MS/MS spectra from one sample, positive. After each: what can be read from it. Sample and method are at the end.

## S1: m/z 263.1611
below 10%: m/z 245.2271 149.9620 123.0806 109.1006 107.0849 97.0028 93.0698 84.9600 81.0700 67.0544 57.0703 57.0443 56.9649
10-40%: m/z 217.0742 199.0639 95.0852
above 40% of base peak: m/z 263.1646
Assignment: Low-mass fragments fit 123.0806 C8H11O+, 109.1006 C8H13+, 107.0849 C8H11+, 95.0852 C7H11+, 93.0698 C7H9+, 81.0700 C6H9+, 67.0544 C5H7+, 57.0703 C4H9+, 57.0443 C2H5N2+. No formula scored well. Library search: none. Observed at 5.1 min.

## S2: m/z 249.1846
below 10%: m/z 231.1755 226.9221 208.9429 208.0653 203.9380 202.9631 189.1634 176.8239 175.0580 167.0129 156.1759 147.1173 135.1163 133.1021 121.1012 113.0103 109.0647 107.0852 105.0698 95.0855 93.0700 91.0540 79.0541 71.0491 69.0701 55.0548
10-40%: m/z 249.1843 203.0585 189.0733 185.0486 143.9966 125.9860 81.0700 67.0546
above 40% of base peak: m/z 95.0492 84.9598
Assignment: The ion is C16H25O2+. Observed at 5.1 min.

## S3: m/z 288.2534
below 10%: m/z 247.9113 195.1495 147.0804 105.0702 [C8H9+] 95.0856 [C7H11+] 81.1172 74.9717 68.9715 57.0704 [C4H9+]
10-40%: m/z 242.9063 224.8963 102.0548 [C4H8NO2+] 84.9597 73.0286 [C3H5O2+]
above 40% of base peak: m/z 288.2532 [C16H34NO3+ precursor] 116.0704 [C5H10NO2+]
Assignment: Tentatively 2-(dodecylamino)-3-hydroxybutanoic acid, CCCCCCCCCCCCNC(C(=O)O)C(C)O or a related isomer (C16H33NO3, [M+H]+). Observed at 5.2 min.
Structure candidates for C16H33NO3 [M+H]+, most likely first: 2-(dodecylamino)-3-hydroxybutanoic acid, CCCCCCCCCCCCNC(C(=O)O)C(C)O, p=66%; 4-[dodecyl(hydroxy)amino]butanoic acid, CCCCCCCCCCCCN(O)CCCC(=O)O, p=3%; CCCCCCCCCCCCCNC(CO)C(=O)O, p=3%; other, p=28%

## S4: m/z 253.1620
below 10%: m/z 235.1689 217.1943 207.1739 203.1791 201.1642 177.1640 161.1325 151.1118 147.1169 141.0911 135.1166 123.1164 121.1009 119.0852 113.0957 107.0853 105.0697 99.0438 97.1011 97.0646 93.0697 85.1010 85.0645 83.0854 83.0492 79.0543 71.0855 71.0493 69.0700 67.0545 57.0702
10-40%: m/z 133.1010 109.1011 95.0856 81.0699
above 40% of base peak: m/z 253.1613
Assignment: Low-mass fragments fit 161.1325 C12H17+, 151.1118 C10H15O+, 147.1169 C11H15+, 135.1166 C10H15+, 133.1010 C10H13+, 123.1164 C9H15+, 121.1009 C9H13+, 119.0852 C9H11+, 109.1011 C8H13+, 107.0853 C8H11+, 105.0697 C8H9+, 97.1011 C7H13+, 95.0856 C7H11+, 93.0697 C7H9+, 85.1010 C6H13+, 83.0854 C6H11+, 83.0492 C5H7O+, 81.0699 C6H9+, 79.0543 C6H7+, 71.0855 C5H11+, 71.0493 C4H7O+, 69.0700 C5H9+, 67.0545 C5H7+, 57.0702 C4H9+. Tentative formulas, best first: C15H25OS+, score 0.46. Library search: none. Observed at 5.2 min.

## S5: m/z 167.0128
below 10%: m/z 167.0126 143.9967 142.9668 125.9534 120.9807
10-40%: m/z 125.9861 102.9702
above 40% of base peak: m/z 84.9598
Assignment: Likely inorganic or metal-containing ion. Observed at 5.2 min.

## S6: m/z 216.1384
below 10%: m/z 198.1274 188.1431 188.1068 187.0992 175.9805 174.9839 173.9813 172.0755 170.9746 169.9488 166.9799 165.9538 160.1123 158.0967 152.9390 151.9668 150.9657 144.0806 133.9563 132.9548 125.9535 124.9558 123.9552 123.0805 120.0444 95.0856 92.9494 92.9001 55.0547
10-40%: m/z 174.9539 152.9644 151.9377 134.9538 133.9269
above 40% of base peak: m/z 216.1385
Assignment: Ion formula probably C14H18NO+. The call may need more than this one scan. Some main peaks are unassigned, so the spectrum may be mixed. Observed at 5.2 min.

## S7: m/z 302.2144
below 10%: m/z 261.8876 238.8716 237.9081 166.1669 163.1473 [C12H19+] 161.1321 [C12H17+] 151.1124 [C10H15O+] 147.1170 [C11H15+] 137.0959 [C9H13O+] 123.0808 [C8H11O+] 121.1011 [C9H13+] 111.1167 [C8H15+] 105.0698 [C8H9+] 102.9705 93.0700 [C7H9+] 91.0543 [C7H7+] 85.0649 [C5H9O+] 57.0703 [C4H9+] 55.0546 [C4H7+]
10-40%: m/z 285.1882 [C16H29O2S+] 256.8820 133.1012 [C10H13+] 123.1168 [C9H15+] 119.0853 [C9H11+] 107.0854 [C8H11+] 97.1012 [C7H13+] 83.0856 [C6H11+] 69.0702 [C5H9+] 67.0546 [C5H7+]
above 40% of base peak: m/z 207.1742 [C14H23O+] 189.1642 [C14H21+] 165.1639 [C12H21+] 109.1012 [C8H13+] 95.0855 [C7H11+] 84.9598 81.0700 [C6H9+]
Assignment: Ion formula probably C16H32NO2S+. Observed at 5.2 min.

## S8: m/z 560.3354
below 10%: m/z 542.3245 [C28H49NO7P+] 536.5524 465.7060 188.1823 174.1217 125.0008 [C2H6O4P+] 106.8540 89.0598
10-40%: m/z 86.0964 [C5H12N+]
above 40% of base peak: m/z 184.0733 [C5H15NO4P+] 104.1070 [C5H14NO+]
Assignment: Likely formula C28H50NO8P ([M+H]+, ion C28H51NO8P+). Class: Glycerophospholipids. Observed at 5.2 min.

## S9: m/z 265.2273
below 10%: m/z 248.0639 247.1697 246.2220 209.1167 201.0432 197.1892 [C13H25O+] 172.0503 163.1118 [C11H15O+] 159.1178 149.1331 [C11H17+] 149.0957 [C10H13O+] 135.1167 [C10H15+] 133.1011 [C10H13+] 123.1167 [C9H15+] 121.1014 [C9H13+] 109.1011 [C8H13+] 107.0854 [C8H11+] 97.1011 [C7H13+] 97.0647 [C6H9O+] 95.0855 [C7H11+] 93.0698 [C7H9+] 85.1012 [C6H13+] 83.0856 [C6H11+] 81.0701 [C6H9+] 79.0545 [C6H7+] 71.0857 [C5H11+] 71.0493 69.0702 [C5H9+] 67.0545 [C5H7+] 57.0704 [C4H9+] 55.0547 [C4H7+]
10-40%: m/z 69.0450 [C3H5N2+]
above 40% of base peak: m/z 265.2271 [C16H29N2O+ precursor]
Assignment: Likely formula C16H28N2O ([M+H]+, ion C16H29N2O+). Observed at 5.2 min.
Structure candidates for C16H28N2O [M+H]+, most likely first: CCCCCCCCCCC(=O)CCn1ccnc1 (in silico), p=9%; 1-imidazol-1-yltridecan-1-one, CCCCCCCCCCCCC(=O)n1ccnc1, p=9%; other, p=82%

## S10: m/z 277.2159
below 10%: m/z 235.1685 [C15H23O2+] 212.8708 189.0444 175.1478 [C13H19+] 173.1326 [C13H17+] 161.1323 [C12H17+] 149.1330 [C11H17+] 149.0235 133.1009 [C10H13+] 131.0854 [C10H11+] 119.0854 [C9H11+] 109.1012 [C8H13+] 105.0698 [C8H9+] 97.0646 [C6H9O+] 69.0700 [C5H9+] 57.0703 [C4H9+] 56.9653
10-40%: m/z 259.2059 [C18H27O+] 255.0221 254.1063 236.0959 230.8805 195.0692 135.1169 [C10H15+] 107.0855 [C8H11+] 95.0854 [C7H11+] 91.0540 [C7H7+] 84.9597 81.0699 [C6H9+] 79.0545 [C6H7+] 67.0545 [C5H7+]
above 40% of base peak: m/z 277.2158 [C18H29O2+ precursor] 231.0905 213.0797 121.1012 [C9H13+] 93.0699 [C7H9+]
Assignment: The ion is C18H29O2+. Observed at 5.2 min.

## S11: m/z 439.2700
below 10%: m/z 439.2686 [C24H39O7+ precursor] 286.9911 247.2055 [C17H27O+] 229.1939 221.1212 163.1119 [C11H15O+] 159.1168 [C12H15+] 149.0967 [C10H13O+] 145.1013 [C11H13+] 133.1014 [C10H13+] 129.1531 129.0546 [C6H9O3+] 121.1015 [C9H13+] 119.0853 [C9H11+] 111.0439 [C6H7O2+] 111.0235 97.1009 [C7H13+] 83.0492 [C5H7O+] 82.9522 69.0338 [C4H5O+]
10-40%: m/z 257.1898 [C18H25O+] 239.1783 173.1319 [C13H17+]
above 40% of base peak: m/z 275.2004 [C18H27O2+]
Assignment: Ion formula probably C24H39O7+. Observed at 5.2 min.

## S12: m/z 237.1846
10-40%: m/z 231.0898 219.1747 [C15H23O+] 213.0800 201.1632 [C15H21+] 195.0874 173.9857 172.9770 171.9678 163.0570 149.1329 [C11H17+] 145.1015 137.0959 [C9H13O+] 135.1168 [C10H15+] 135.0803 [C9H11O+] 135.0263 133.1012 [C10H13+] 119.0855 [C9H11+] 97.1008 [C7H13+] 97.0652 [C6H9O+] 93.0699 [C7H9+] 85.0647 [C5H9O+] 83.0855 [C6H11+] 79.0544 [C6H7+] 71.0495 [C4H7O+] 69.0702 [C5H9+] 67.0547 [C5H7+] 57.0704 [C4H9+] 56.9653 55.0548 [C4H7+]
above 40% of base peak: m/z 237.1845 [C15H25O2+ precursor] 215.0096 121.1012 [C9H13+] 109.1011 [C8H13+] 107.0855 [C8H11+] 95.0857 [C7H11+] 81.0700 [C6H9+]
Assignment: Likely formula C15H24O2 ([M+H]+, ion C15H25O2+). Observed at 5.2 min.
Structure candidates for C15H24O2 [M+H]+, most likely first: farnesoic acid, CC(C)=CCCC(C)=CCCC(C)=CC(=O)O, p=40%; CC(C)=CCCC(C)C12C=CC(C)(CC1)OO2, p=3%; other, p=57%

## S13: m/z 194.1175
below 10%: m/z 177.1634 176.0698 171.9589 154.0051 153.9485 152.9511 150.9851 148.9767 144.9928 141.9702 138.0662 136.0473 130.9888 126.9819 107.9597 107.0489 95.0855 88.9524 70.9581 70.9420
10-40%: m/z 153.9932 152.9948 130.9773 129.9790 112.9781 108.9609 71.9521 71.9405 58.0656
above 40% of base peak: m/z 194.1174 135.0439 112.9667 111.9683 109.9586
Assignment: The ion is C11H16NO2+. This scan alone may not settle the call. Some main peaks are unassigned, so the spectrum may be mixed. Observed at 5.3 min.

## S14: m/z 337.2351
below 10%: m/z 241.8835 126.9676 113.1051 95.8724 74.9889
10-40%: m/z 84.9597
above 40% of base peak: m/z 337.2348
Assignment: Ion formula probably C18H34NaO4+. This scan alone may not settle the call. Observed at 5.3 min.

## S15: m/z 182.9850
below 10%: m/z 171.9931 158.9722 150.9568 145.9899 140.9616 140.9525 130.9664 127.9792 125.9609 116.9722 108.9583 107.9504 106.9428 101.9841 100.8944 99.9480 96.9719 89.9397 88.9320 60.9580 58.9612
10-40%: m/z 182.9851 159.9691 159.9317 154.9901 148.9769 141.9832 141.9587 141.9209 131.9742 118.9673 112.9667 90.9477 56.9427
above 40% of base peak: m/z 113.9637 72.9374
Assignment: Likely inorganic or metal-containing ion. Observed at 5.3 min.

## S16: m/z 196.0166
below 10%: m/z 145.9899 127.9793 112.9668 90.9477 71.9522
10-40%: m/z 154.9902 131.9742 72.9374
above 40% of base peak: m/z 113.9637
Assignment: Likely inorganic or metal-containing ion. Observed at 5.3 min.

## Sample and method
Source: Mus musculus
Acquired on: Q Exactive
Study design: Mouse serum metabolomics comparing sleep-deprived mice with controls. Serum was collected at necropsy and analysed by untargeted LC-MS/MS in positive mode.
Extract: methanol-water (4:1)
Strain: C57BL/6N
Material: serum
Method: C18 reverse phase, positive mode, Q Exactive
Treatment: sleep deprivation
Dataset: ONR Primary - plasma
MassIVE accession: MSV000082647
